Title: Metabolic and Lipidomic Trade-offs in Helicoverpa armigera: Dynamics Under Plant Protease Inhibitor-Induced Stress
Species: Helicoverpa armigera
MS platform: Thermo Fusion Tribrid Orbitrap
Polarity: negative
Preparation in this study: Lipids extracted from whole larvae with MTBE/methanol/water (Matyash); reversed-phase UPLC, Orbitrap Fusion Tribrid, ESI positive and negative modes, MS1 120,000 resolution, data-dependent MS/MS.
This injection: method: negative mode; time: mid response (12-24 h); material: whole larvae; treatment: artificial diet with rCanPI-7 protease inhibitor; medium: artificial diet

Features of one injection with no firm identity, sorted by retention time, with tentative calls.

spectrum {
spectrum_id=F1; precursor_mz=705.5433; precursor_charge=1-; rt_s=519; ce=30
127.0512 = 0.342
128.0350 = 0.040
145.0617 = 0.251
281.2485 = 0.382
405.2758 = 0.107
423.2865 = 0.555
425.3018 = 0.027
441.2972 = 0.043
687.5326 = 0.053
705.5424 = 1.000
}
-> Best ion formula, uncertain: C41H73N2O7-. Class: Carboxylic acids and derivatives.
Peak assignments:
- m/z 127.0512 C5H7N2O2-
- m/z 128.0350 C5H6NO3-
- m/z 145.0617 C5H9N2O3-
- m/z 281.2485 C18H33O2-
- m/z 405.2758 C23H37N2O4-
- m/z 423.2865 C23H39N2O5-
- m/z 425.3018 C23H41N2O5-
- m/z 441.2972 C23H41N2O6-
- m/z 687.5326 C41H71N2O6-
- m/z 705.5424 precursor

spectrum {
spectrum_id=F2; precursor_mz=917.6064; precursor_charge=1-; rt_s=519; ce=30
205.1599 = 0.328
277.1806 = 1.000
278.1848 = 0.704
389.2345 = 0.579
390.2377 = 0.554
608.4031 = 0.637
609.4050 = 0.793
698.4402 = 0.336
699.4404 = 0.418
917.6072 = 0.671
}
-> Best ion formula, uncertain: C56H83O10-. The selected precursor is its M+2 isotope peak.

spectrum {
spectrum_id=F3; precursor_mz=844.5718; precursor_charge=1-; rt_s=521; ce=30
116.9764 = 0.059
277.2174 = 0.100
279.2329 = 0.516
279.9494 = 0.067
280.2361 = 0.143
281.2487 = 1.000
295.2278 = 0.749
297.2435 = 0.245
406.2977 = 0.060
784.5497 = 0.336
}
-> Likely the lipid PC 36:3;O (C44H82NO9P, [M+HCOO]-).
Peak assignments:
- m/z 277.2174 C18H29O2-
- m/z 279.2329 C18H31O2-
- m/z 281.2487 C18H33O2-
- m/z 295.2278 C18H31O3-
- m/z 297.2435 C18H33O3-
- m/z 406.2977 C24H40NO4-
- m/z 784.5497 C43H79NO9P-

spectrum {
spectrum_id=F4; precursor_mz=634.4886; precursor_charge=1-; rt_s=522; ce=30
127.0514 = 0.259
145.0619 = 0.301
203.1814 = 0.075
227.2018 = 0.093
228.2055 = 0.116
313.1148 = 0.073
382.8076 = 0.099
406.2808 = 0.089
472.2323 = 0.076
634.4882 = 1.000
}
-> Likely formula C37H66N2O6 ([M-H]-, ion C37H65N2O6-). Class: Carboxylic acids and derivatives. The selected precursor is its M+1 isotope peak.

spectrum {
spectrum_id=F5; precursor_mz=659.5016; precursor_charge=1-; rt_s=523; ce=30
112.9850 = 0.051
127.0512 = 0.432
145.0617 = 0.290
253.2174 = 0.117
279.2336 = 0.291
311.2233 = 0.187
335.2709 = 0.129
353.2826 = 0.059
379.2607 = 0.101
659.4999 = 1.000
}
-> Best ion formula, uncertain: C39H67N2O6-.
Peak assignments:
- m/z 127.0512 C5H7N2O2-
- m/z 145.0617 C5H9N2O3-
- m/z 253.2174 C16H29O2-
- m/z 279.2336 C18H31O2-
- m/z 311.2233 C18H31O4-
- m/z 335.2709 C20H35N2O2-
- m/z 353.2826 C20H37N2O3-
- m/z 379.2607 C21H35N2O4-
- m/z 659.4999 precursor

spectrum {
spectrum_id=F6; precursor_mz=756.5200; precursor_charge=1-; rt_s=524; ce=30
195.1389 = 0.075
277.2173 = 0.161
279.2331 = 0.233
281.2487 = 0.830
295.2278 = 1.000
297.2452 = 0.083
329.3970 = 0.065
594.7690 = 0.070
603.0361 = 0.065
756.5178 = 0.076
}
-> A weak lead: PE 36:3;O, C41H76NO9P, [M-H]-.
Peak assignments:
- m/z 195.1389 C12H19O2-
- m/z 277.2173 C18H29O2-
- m/z 279.2331 C18H31O2-
- m/z 281.2487 C18H33O2-
- m/z 295.2278 C18H31O3-
- m/z 297.2452 C18H33O3-
- m/z 756.5178 precursor

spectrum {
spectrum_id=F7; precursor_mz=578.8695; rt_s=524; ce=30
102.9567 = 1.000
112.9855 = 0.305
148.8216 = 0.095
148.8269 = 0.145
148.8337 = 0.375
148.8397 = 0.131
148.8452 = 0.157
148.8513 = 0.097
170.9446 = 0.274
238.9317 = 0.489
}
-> Likely inorganic or metal-containing ion.

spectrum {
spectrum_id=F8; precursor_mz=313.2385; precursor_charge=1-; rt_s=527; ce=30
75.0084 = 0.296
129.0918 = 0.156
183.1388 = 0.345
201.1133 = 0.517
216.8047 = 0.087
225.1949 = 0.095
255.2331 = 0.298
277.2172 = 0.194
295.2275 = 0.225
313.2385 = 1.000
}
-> Likely the lipid FA 18:1;O2 (C18H34O4, [M-H]-).
Peak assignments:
- m/z 75.0084 C2H3O3-
- m/z 129.0918 C7H13O2-
- m/z 183.1388 C11H19O2-
- m/z 201.1133 C10H17O4-
- m/z 255.2331 C16H31O2-
- m/z 277.2172 C18H29O2-
- m/z 295.2275 C18H31O3-
- m/z 313.2385 precursor

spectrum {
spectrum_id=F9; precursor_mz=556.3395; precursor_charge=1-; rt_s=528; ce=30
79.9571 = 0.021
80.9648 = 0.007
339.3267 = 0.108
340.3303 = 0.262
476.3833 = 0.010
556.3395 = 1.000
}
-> Ion formula C30H51O7S-; adduct and structure open. The selected precursor is its M+1 isotope peak.

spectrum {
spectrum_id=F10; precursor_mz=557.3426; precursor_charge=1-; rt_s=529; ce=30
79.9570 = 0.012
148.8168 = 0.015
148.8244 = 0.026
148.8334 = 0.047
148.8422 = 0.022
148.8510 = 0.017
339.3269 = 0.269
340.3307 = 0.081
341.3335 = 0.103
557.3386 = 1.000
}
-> Likely formula C30H52O7S ([M-H]-, ion C30H51O7S-). The selected precursor is its M+2 isotope peak.

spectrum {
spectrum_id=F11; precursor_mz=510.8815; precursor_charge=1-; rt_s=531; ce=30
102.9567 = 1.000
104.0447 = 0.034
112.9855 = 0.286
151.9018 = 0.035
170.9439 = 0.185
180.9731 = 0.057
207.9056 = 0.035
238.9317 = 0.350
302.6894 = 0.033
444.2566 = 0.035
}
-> Likely inorganic or metal-containing ion.

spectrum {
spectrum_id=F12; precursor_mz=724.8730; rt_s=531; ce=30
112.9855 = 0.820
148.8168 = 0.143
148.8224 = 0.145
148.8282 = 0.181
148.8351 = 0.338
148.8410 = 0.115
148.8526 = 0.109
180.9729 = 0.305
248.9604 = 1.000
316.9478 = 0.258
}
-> Likely salt cluster ion: C11H7O18F6Na8-.

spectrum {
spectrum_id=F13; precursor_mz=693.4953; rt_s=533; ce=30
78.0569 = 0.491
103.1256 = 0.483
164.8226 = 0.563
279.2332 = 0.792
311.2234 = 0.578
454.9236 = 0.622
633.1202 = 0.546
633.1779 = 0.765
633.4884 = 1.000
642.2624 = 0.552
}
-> Best ion formula, uncertain: C40H69O9-. Much of the strong signal is not assigned to this ion.

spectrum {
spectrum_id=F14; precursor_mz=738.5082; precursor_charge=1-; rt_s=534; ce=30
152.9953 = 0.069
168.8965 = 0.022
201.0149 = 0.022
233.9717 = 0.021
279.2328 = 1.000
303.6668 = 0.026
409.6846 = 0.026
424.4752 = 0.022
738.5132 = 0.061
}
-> Best ion formula, uncertain: C41H73NO8P-. Class: Glycerophospholipids.
Peak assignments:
- m/z 152.9953 C3H6O5P-
- m/z 279.2328 C18H31O2-
- m/z 738.5132 precursor

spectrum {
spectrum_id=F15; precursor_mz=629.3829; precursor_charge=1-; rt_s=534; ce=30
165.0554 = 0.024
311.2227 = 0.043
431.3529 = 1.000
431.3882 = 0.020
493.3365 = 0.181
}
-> Best ion formula, uncertain: C34H58ClO8-.
Peak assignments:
- m/z 311.2227 C18H31O4-
- m/z 431.3529 C28H47O3-
